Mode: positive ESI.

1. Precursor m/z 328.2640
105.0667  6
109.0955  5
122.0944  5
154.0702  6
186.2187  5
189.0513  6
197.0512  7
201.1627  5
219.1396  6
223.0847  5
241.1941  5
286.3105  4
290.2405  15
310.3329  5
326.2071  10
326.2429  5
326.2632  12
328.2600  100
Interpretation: Ion formula probably C22H34NO+. Another ion of the same compound would help confirm this. Retention time: 7.6 min.

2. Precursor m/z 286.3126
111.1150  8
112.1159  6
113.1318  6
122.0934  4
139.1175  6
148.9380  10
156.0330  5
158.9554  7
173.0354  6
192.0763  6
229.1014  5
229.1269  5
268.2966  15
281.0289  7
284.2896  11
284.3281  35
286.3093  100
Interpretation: Ion formula probably C18H40NO+. This scan alone may not settle the call. Retention time: 7.4 min.

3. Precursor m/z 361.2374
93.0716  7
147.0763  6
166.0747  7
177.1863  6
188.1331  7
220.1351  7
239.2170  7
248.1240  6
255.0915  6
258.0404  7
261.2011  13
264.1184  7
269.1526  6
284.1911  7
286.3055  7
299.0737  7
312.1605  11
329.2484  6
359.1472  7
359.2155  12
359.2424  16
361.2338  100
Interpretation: Ion formula probably C22H33O4+. This scan alone may not settle the call. Retention time: 5.9 min.

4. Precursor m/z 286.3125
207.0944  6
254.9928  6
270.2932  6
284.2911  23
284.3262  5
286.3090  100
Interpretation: Composition C18H40NO+; not identified further. This scan alone may not settle the call. Retention time: 9.1 min.

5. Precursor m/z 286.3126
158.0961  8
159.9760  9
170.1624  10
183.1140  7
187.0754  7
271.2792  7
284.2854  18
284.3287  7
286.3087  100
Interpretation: Ion formula probably C18H40NO+. This scan alone may not settle the call. Retention time: 9.1 min.

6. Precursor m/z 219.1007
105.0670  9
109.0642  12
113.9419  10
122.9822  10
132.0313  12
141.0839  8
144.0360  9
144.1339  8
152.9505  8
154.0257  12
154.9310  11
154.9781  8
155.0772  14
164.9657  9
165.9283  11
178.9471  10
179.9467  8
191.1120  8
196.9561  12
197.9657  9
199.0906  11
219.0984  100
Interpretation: Ion formula probably C11H16NaO3+. Another ion of the same compound would help confirm this. Retention time: 2.9 min.

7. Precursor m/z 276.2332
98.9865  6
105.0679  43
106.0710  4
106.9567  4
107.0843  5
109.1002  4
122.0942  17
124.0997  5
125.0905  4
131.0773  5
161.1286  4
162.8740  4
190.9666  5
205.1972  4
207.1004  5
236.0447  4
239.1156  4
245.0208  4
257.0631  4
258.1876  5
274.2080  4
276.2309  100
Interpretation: Ion formula probably C18H30NO+. Retention time: 6.7 min.

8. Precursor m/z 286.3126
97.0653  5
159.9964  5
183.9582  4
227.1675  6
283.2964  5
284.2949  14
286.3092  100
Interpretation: Composition C18H40NO+; not identified further. This scan alone may not settle the call. Retention time: 9.6 min.

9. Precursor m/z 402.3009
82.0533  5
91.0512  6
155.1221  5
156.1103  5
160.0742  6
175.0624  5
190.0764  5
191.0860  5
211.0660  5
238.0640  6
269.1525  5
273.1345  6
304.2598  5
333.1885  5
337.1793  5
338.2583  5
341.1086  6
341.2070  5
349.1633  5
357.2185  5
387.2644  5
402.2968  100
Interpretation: Ion formula probably C23H41NNaO3+. Another ion of the same compound would help confirm this. Retention time: 5.8 min.

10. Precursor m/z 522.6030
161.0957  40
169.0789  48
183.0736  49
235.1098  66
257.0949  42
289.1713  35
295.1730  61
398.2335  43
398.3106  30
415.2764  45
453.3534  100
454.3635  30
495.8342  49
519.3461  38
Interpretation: Ion formula probably C36H76N+. This scan alone may not settle the call. Retention time: 8.6 min.

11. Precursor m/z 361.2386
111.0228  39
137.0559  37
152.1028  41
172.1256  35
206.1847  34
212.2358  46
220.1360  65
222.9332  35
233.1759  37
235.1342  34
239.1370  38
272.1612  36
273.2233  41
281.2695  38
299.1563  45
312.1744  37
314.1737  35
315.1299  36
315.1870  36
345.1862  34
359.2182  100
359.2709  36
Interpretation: Ion formula probably C22H33O4+. Retention time: 5.9 min.

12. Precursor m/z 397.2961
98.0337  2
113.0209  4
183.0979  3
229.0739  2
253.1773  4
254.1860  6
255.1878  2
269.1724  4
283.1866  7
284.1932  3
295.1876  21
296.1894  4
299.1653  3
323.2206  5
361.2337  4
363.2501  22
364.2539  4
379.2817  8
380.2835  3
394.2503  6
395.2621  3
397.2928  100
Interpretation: Neutral losses: H2O to 379.2817. Likely formula C23H40O5 ([M+H]+, ion C23H41O5+). This scan alone may not settle the call. (p = 0.88). Retention time: 6.4 min.
Possible structures for C23H40O5 [M+H]+ (probability): CCCCCCC(C)(C)c1ccc(OCCOCCOCCOCCO)cc1, p=31%; CCCC(C)(CC(C)C)c1ccc(OCCOCCOCCOCCO)cc1, p=4%; CCC(C)CCC(CC)c1ccc(OCCOCCOCCOCCO)cc1, p=3%; not listed, p=62%

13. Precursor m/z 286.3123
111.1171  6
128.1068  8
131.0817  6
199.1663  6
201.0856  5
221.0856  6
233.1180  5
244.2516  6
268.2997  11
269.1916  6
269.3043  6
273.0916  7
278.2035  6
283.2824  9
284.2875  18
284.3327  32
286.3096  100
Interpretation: Neutral losses: H2O to 268.2997. Ion formula probably C18H40NO+. This scan alone may not settle the call. Retention time: 7.4 min.

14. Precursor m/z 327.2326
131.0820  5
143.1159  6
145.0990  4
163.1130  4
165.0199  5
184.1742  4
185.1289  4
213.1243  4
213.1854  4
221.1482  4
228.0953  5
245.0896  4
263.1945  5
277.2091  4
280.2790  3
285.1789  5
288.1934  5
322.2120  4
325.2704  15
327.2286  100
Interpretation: Ion formula probably C20H32NaO2+. Another ion of the same compound would help confirm this. Retention time: 8.5 min.

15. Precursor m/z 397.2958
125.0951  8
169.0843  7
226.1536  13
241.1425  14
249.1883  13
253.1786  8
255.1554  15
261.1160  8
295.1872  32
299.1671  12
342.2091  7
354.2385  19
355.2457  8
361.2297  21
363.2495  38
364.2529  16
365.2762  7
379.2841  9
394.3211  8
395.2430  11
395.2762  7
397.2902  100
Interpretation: Neutral losses: H2O to 379.2841, C3H6 to 355.2457. Ion formula probably C23H41O5+. This scan alone may not settle the call. Retention time: 6.6 min.

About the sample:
Organism or sample type: Cyanobacteria
MS platform: maXis
Preparation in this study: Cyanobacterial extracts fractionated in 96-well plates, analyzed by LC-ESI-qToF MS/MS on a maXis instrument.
Sample: method: LC-ESI-qToF MS/MS, maXis
Data set: Cyanobacteria
Accession: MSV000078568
